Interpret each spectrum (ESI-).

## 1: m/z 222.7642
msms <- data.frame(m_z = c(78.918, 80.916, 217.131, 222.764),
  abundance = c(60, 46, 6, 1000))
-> Reads as inorganic or metal-containing ion. A better scan would help confirm this. Retention time: 548 s. Collision energy 35.

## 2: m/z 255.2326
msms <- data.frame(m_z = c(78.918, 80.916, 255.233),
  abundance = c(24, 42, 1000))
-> Likely formula C16H32O2 ([M-H]-, ion C16H31O2-). Retention time: 548 s. Collision energy 35.

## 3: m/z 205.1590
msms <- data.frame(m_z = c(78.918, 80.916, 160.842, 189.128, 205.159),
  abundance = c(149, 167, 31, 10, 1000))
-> Best ion formula, uncertain: C14H21O-. A better scan would help confirm this. Retention time: 549 s. Collision energy 35.

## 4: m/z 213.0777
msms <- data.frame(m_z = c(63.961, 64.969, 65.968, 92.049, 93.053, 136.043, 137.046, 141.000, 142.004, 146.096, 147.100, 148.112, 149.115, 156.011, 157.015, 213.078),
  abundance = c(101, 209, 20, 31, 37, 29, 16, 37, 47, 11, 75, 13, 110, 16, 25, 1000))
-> Mass differences fit C4H8 to 157.015. Low-mass fragments fit 157.015 C6H5O5-. Retention time: 549 s. Collision energy 35.

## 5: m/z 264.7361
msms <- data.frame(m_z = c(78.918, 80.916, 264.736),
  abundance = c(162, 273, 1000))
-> Reads as inorganic or metal-containing ion. Retention time: 550 s. Collision energy 35.

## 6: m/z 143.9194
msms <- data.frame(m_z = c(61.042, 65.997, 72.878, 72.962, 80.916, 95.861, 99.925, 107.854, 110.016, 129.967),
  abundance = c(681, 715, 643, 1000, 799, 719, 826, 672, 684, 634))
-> Reads as inorganic or metal-containing ion. Retention time: 551 s. Collision energy 35.

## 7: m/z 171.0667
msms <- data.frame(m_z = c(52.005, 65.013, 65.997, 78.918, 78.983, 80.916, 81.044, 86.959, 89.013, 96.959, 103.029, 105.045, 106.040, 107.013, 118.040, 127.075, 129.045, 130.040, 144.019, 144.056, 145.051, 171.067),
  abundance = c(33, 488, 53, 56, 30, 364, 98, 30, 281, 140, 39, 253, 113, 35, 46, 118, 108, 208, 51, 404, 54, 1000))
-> Best ion formula, uncertain: C9H7N4-. This spectrum alone may not be enough to confirm it. Retention time: 557 s. Collision energy 35.

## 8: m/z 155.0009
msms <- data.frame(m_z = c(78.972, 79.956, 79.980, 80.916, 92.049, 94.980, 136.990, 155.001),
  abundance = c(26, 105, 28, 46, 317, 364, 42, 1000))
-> Reads as inorganic or metal-containing ion. Retention time: 559 s. Collision energy 35.

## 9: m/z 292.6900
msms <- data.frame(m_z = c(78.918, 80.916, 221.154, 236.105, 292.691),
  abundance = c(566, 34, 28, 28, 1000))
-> Reads as inorganic or metal-containing ion. Retention time: 561 s. Collision energy 35.

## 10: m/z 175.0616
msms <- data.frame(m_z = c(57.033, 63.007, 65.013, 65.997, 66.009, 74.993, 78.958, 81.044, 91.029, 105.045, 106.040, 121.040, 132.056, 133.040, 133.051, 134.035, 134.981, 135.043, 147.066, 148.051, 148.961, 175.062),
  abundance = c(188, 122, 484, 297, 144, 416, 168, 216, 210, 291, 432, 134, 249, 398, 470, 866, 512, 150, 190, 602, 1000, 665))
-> Mass differences fit HCN to 148.051, CO to 147.066, C2H2O to 133.051, HNCO to 132.056. Retention time: 562 s. Collision energy 35.

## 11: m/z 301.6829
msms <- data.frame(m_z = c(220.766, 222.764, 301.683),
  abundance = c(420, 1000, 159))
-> Reads as inorganic or metal-containing ion. Retention time: 564 s. Collision energy 35.

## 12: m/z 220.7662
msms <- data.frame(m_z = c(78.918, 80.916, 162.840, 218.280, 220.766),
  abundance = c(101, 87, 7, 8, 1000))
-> Reads as inorganic or metal-containing ion. Retention time: 565 s. Collision energy 35.

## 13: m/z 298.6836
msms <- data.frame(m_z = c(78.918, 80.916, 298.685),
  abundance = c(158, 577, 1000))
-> Reads as inorganic or metal-containing ion. Retention time: 567 s. Collision energy 35.

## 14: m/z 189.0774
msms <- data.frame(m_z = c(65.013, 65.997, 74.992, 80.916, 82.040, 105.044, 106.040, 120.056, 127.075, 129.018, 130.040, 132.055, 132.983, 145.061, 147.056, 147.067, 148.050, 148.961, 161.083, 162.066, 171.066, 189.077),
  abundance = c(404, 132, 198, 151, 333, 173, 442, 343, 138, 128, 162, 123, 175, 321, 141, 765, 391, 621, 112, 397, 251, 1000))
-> Best ion formula, uncertain: C8H13O5-. A better scan would help confirm this. Much of the strong signal is not assigned to this ion. Retention time: 572 s. Collision energy 35.

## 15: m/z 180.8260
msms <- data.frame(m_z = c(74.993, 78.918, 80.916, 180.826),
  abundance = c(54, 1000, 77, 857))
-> Reads as inorganic or metal-containing ion. Retention time: 577 s. Collision energy 35.

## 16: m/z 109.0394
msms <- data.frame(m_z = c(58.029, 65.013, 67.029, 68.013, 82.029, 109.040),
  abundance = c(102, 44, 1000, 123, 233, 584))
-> Mass differences fit HCN to 82.029, C2H2O to 67.029. Retention time: 578 s. Collision energy 35.

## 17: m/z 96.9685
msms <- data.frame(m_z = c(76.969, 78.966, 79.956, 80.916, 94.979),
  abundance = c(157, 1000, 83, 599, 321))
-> Reads as inorganic or metal-containing ion. Retention time: 579 s. Collision energy 35.

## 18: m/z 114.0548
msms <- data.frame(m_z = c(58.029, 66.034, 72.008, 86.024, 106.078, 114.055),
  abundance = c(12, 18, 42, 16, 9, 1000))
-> Mass differences fit C2H4 to 86.024, C3H6 to 72.008. Retention time: 580 s. Collision energy 35.

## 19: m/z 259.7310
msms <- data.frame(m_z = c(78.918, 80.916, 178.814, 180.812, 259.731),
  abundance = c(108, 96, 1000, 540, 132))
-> Reads as inorganic or metal-containing ion. Retention time: 581 s. Collision energy 35.

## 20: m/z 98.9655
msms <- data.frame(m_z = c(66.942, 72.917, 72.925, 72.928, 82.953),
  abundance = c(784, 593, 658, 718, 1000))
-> Reads as inorganic or metal-containing ion. Retention time: 581 s. Collision energy 35.

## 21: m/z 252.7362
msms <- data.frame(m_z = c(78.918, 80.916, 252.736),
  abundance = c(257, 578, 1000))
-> Reads as inorganic or metal-containing ion. Retention time: 584 s. Collision energy 35.

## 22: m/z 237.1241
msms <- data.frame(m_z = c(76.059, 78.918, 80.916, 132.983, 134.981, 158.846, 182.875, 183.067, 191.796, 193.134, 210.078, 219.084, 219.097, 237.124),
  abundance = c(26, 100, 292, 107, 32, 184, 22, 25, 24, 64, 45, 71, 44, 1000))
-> Reads as inorganic or metal-containing ion. Retention time: 585 s. Collision energy 35.

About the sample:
MS platform: Q Exactive
Preparation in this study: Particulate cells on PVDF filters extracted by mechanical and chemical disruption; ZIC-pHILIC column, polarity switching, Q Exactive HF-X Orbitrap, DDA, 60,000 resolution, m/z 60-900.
This injection: treatment: 13C7,15N-labelled homarine; latitude and longitude as deposited: 48.15 N, 123.01 W; material: marine particulate matter on filter; method: HILIC negative mode DDA; setting: Puget Sound seawater, 8 m depth, summer; dose: 90 nM; time: 48 hours
Project: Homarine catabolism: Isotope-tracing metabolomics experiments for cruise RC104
